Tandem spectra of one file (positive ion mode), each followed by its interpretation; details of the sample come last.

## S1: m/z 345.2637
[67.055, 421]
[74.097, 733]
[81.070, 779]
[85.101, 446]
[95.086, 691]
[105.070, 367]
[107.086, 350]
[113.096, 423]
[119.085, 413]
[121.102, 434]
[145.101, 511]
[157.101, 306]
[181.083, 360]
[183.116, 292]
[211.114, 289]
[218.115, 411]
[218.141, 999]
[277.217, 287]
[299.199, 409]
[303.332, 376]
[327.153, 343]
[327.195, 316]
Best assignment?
Best ion formula, uncertain: C19H37O5+. Eluted at 9.1 min.
Annotated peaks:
  67.055: C5H7+
  81.070: C6H9+
  85.101: C6H13+
  95.086: C7H11+
  105.070: C8H9+
  107.086: C8H11+
  113.096: C7H13O+
  119.085: C9H11+
  121.102: C9H13+
  145.101: C11H13+
  157.101: C12H13+
  277.217: C18H29O2+ (CH8O3 lost)
Ranked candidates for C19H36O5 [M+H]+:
  bempedoic acid, CC(C)(CCCCCC(O)CCCCCC(C)(C)C(=O)O)C(=O)O (0.09)
  none of these (0.91)

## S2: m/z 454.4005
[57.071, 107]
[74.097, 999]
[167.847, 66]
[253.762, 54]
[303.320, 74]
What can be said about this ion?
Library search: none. Formula candidates: C26H52N3O3+ (score 0.47, explains 64%). Low-mass fragments fit 74.097 C4H12N+, 57.071 C4H9+. Eluted at 8.8 min.

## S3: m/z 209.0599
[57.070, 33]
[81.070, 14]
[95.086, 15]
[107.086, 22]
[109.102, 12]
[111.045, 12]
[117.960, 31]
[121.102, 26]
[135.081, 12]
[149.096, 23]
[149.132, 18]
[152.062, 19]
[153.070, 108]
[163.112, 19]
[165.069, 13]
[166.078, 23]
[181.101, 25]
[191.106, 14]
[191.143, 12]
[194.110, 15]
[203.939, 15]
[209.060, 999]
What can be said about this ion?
Best ion formula, uncertain: C14H9O2+. Eluted at 8.6 min.

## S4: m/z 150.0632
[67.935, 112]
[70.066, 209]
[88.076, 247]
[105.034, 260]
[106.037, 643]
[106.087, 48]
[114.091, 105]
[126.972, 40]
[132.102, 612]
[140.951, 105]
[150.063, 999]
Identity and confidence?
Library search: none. No formula scored well. Low-mass fragments fit 70.066 C4H8N+. Possible markers: 70.066 (proline immonium). Eluted at 9.6 min.

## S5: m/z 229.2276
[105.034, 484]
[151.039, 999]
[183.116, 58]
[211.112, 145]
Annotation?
Best ion formula, uncertain: C13H29N2O+. This ion alone may not settle the call. Much of the strong signal is not assigned to this ion. Eluted at 9.6 min.

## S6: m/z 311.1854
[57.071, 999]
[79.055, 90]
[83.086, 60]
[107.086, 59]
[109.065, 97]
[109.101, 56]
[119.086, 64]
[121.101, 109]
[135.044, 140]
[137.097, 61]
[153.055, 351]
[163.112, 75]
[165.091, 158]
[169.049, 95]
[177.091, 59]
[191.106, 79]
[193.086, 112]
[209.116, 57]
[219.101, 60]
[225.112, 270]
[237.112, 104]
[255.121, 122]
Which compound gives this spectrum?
Likely formula C17H26O5 ([M+H]+, ion C17H27O5+). Eluted at 8.0 min.
Annotated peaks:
  57.071: C4H9+
  79.055: C6H7+
  83.086: C6H11+
  107.086: C8H11+
  109.065: C7H9O+
  109.101: C8H13+
  119.086: C9H11+
  121.101: C9H13+
  135.044: C8H7O2+
  137.097: C9H13O+
  153.055: C8H9O3+
  163.112: C11H15O+
  165.091: C10H13O2+
  169.049: C8H9O4+
  177.091: C11H13O2+
  193.086: C11H13O3+
  225.112: C12H17O4+ (C5H10O lost)
  237.112: C13H17O4+ (C4H10O lost)

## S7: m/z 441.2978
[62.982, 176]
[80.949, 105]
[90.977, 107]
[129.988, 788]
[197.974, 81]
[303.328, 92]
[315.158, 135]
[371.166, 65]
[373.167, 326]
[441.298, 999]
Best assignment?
Ion formula C26H42NaO4+; adduct and structure open. This ion alone may not settle the call. Much of the strong signal is not assigned to this ion. Eluted at 13.9 min.

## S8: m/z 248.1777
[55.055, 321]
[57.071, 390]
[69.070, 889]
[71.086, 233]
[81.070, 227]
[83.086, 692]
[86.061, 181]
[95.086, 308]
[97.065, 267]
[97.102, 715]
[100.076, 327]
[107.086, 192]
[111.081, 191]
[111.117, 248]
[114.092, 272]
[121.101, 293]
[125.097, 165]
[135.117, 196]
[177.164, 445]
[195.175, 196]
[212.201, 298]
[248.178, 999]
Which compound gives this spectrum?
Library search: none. No formula scored well. Precursor loses HCl to 212.201. Low-mass fragments fit 135.117 C10H15+, 125.097 C8H13O+, 121.101 C9H13+, 114.092 C6H12NO+, 111.117 C8H15+, 111.081 C7H11O+, 107.086 C8H11+, 100.076 C5H10NO+, 97.102 C7H13+, 97.065 C6H9O+, 95.086 C7H11+, 86.061 C4H8NO+, 83.086 C6H11+, 81.070 C6H9+, 71.086 C5H11+, 69.070 C5H9+, 57.071 C4H9+, 55.055 C4H7+. Eluted at 9.7 min.

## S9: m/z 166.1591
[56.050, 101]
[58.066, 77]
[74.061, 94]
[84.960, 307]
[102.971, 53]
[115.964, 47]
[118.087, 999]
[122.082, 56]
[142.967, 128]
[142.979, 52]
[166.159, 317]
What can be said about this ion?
Ion formula C11H20N+; adduct and structure open. Possibly formed in the source. Eluted at 7.6 min.

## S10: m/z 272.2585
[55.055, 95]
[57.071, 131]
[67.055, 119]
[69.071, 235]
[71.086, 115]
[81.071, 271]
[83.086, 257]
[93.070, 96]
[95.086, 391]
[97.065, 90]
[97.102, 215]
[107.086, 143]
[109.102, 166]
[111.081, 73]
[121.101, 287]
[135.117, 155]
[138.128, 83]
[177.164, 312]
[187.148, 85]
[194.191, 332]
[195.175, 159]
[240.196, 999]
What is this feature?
Best ion formula, uncertain: C16H34NO2+. Eluted at 9.2 min.
Annotated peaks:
  55.055: C4H7+
  57.071: C4H9+
  67.055: C5H7+
  69.071: C5H9+
  71.086: C5H11+
  81.071: C6H9+
  83.086: C6H11+
  93.070: C7H9+
  95.086: C7H11+
  97.065: C6H9O+
  97.102: C7H13+
  107.086: C8H11+
  109.102: C8H13+
  111.081: C7H11O+
  121.101: C9H13+
  135.117: C10H15+
  138.128: C9H16N+
  177.164: C13H21+ (C3H13NO2 lost)
  194.191: C13H24N+ (C3H10O2 lost)
  195.175: C13H23O+ (C3H11NO lost)

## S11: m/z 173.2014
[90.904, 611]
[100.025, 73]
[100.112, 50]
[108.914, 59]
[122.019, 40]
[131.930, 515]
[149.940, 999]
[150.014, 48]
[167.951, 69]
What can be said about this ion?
Best ion formula, uncertain: C10H25N2+. This spectrum alone may not be enough to confirm it. Much of the strong signal is not assigned to this ion. Eluted at 14.0 min.

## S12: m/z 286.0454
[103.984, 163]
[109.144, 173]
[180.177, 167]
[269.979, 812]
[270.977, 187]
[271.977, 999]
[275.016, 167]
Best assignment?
Reads as inorganic or metal-containing ion. A better scan would help confirm this. Eluted at 14.8 min.

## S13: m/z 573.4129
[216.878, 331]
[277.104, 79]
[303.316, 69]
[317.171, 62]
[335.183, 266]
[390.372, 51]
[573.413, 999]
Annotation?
Best ion formula, uncertain: C30H62KO7+. This ion alone may not settle the call. Eluted at 11.8 min.

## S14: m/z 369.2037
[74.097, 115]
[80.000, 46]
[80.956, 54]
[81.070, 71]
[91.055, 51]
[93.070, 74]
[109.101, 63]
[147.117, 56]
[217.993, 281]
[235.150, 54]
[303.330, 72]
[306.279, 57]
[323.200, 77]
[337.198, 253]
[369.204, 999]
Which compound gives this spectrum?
Ion formula C21H30NaO4+; adduct and structure open. This ion alone may not settle the call. Eluted at 9.6 min.

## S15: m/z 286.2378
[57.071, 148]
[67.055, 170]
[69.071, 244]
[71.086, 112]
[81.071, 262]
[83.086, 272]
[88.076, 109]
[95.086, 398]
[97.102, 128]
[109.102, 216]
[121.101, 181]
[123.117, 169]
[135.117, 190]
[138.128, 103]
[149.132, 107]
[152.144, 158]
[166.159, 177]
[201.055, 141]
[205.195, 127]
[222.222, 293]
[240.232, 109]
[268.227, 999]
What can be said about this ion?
Tentatively Gly-C14:0, CCCCCCCCCCCCCC(=O)NCC(=O)O or a related isomer (C16H31NO3, [M+H]+). Eluted at 8.9 min.
Annotated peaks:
  57.071: C4H9+
  67.055: C5H7+
  69.071: C5H9+
  71.086: C5H11+
  81.071: C6H9+
  83.086: C6H11+
  88.076: C4H10NO+
  95.086: C7H11+
  97.102: C7H13+
  109.102: C8H13+
  121.101: C9H13+
  123.117: C9H15+
  135.117: C10H15+
  138.128: C9H16N+
  149.132: C11H17+
  152.144: C10H18N+
  166.159: C11H20N+
  205.195: C15H25+ (CH7NO3 lost)
  222.222: C15H28N+ (CH2O2 + H2O lost)
  268.227: C16H30NO2+ (H2O lost)

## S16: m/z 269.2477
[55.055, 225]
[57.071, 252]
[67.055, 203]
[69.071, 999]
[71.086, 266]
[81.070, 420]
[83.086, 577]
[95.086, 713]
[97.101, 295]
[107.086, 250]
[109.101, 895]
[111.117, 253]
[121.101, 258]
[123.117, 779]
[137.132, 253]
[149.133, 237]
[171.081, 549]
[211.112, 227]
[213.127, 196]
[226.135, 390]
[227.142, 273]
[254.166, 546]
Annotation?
Likely formula C17H32O2 ([M+H]+, ion C17H33O2+). Eluted at 10.2 min.
Annotated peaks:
  55.055: C4H7+
  57.071: C4H9+
  67.055: C5H7+
  69.071: C5H9+
  71.086: C5H11+
  81.070: C6H9+
  83.086: C6H11+
  95.086: C7H11+
  97.101: C7H13+
  107.086: C8H11+
  109.101: C8H13+
  111.117: C8H15+
  121.101: C9H13+
  123.117: C9H15+
  137.132: C10H17+
Ranked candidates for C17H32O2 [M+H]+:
  CC(O)CC1C(C)(O)CCC2C(C)(C)CCCC21C (0.16)
  none of these (0.84)

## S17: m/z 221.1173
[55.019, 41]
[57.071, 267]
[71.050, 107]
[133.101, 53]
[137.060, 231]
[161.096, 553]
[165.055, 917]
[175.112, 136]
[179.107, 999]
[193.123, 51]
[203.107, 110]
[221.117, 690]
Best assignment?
Likely formula C13H16O3 ([M+H]+, ion C13H17O3+). Eluted at 10.0 min.
Annotated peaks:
  55.019: C3H3O+
  57.071: C4H9+
  71.050: C4H7O+
  133.101: C10H13+ (C3H4O3 lost)
  137.060: C8H9O2+ (C5H8O lost)
  161.096: C11H13O+ (C2H4O2 lost)
  165.055: C9H9O3+ (C4H8 lost)
  175.112: C12H15O+ (CH2O2 lost)
  179.107: C11H15O2+ (C2H2O lost)
  193.123: C12H17O2+ (CO lost)
  203.107: C13H15O2+ (H2O lost)
  221.117: C13H17O3+ (precursor)
Ranked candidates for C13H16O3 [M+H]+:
  CC(=O)C=CC12OC1(C)C=CC(=O)C2(C)C (0.29)
  7-tert-butyl-1-oxaspiro[4.5]deca-6,9-diene-2,8-dione, CC(C)(C)C1=CC2(C=CC1=O)CCC(=O)O2 (0.05)
  none of these (0.66)

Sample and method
Source given for the study: environmental samples
Instrument: Q Exactive HF
Preparation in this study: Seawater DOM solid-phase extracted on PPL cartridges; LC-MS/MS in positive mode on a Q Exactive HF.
Sample metadata: extract: PPL solid-phase extraction; setting: ocean cast 12; material: seawater dissolved organic matter; method: LC-MS/MS positive mode, Q Exactive HF
Project: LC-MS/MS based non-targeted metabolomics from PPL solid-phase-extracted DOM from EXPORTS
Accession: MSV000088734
